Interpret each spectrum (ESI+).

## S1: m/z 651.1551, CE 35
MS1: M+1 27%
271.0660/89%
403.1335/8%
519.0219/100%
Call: Ion formula C29H31O17+; adduct and structure open. This scan alone may not settle the call. Some main peaks are unassigned, so the spectrum may be mixed. RT = 2873 s

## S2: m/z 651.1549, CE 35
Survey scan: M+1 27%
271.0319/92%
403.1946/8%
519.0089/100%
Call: Ion formula C29H31O17+; adduct and structure open. This scan alone may not settle the call. Some main peaks are unassigned, so the spectrum may be mixed. RT = 2875 s

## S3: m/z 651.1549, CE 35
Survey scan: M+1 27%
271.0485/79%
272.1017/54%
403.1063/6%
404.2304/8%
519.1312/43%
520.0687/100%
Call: Ion formula C29H31O17+; adduct and structure open. This scan alone may not settle the call. RT = 2875 s

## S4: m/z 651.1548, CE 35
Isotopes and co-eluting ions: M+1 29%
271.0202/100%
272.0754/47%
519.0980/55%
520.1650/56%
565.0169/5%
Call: Ion formula C29H31O17+; adduct and structure open. This scan alone may not settle the call. Some main peaks are unassigned, so the spectrum may be mixed. RT = 2877 s

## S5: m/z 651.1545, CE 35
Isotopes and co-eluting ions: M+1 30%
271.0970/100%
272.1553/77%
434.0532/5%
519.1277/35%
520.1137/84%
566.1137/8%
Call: Ion formula C29H31O17+; adduct and structure open. This scan alone may not settle the call. Estimated probability 0.98. RT = 2879 s

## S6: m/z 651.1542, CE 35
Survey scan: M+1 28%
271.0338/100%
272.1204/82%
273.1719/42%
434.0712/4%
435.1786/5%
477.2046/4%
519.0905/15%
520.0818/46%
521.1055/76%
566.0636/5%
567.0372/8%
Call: Ion formula C29H31O17+; adduct and structure open. This scan alone may not settle the call. RT = 2891 s

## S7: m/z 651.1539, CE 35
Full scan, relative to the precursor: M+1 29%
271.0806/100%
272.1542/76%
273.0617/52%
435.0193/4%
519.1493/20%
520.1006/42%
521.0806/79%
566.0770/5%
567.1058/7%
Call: Ion formula C29H31O17+; adduct and structure open. This scan alone may not settle the call. Estimated probability 0.98. RT = 2893 s

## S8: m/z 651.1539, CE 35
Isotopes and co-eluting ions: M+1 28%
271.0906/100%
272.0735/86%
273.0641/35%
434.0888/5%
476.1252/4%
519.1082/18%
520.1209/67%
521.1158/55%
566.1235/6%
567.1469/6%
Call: Ion C29H31O17+, likely [M+H]+ of C29H30O17; structure open. This scan alone may not settle the call. Estimated probability 0.77. RT = 2895 s

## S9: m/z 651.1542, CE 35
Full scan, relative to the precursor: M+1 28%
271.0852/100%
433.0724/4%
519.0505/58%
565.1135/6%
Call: Ion formula C29H31O17+; adduct and structure open. This scan alone may not settle the call. Some main peaks are unassigned, so the spectrum may be mixed. RT = 2900 s

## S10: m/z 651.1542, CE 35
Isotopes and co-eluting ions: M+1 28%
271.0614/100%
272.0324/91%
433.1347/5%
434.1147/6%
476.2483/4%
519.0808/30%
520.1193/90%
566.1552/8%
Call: Ion formula C29H31O17+; adduct and structure open. This scan alone may not settle the call. Estimated probability 0.98. RT = 2900 s

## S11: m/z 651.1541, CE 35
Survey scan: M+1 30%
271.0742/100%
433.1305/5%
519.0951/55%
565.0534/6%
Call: Ion formula C29H31O17+; adduct and structure open. This scan alone may not settle the call. RT = 2902 s

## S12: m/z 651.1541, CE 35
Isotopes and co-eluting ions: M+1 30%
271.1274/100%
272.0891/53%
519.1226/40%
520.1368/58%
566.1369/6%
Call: Ion formula C29H31O17+; adduct and structure open. This scan alone may not settle the call. Some main peaks are unassigned, so the spectrum may be mixed. RT = 2902 s

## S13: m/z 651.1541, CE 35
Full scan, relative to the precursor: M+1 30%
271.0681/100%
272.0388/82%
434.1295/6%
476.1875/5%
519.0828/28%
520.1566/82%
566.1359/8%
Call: Ion formula C29H31O17+; adduct and structure open. This scan alone may not settle the call. RT = 2903 s

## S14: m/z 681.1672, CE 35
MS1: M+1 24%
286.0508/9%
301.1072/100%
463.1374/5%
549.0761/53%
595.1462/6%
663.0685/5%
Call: Best ion formula, uncertain: C30H33O18+. This scan alone may not settle the call. Estimated probability 0.80. RT = 2911 s

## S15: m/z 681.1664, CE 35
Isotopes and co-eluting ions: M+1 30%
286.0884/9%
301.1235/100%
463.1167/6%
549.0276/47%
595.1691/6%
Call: Best ion formula, uncertain: C30H33O18+. This scan alone may not settle the call. Estimated probability 0.80. RT = 2913 s

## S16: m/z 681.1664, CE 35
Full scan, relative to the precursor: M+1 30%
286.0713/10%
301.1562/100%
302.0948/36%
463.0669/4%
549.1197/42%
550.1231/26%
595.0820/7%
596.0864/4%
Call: Best ion formula, uncertain: C30H33O18+. This scan alone may not settle the call. RT = 2913 s

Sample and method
Listed for the study as a whole: Petroselinum crispum, blank sample
Instrument: LTQ-FT (Thermo Fisher Scientific)
Run details: treatment: greenhouse grown, 34S labeled; organism: Petroselinum crispum; cultivar: Paramount
Title: LC-MS analysis of parsley
Accession: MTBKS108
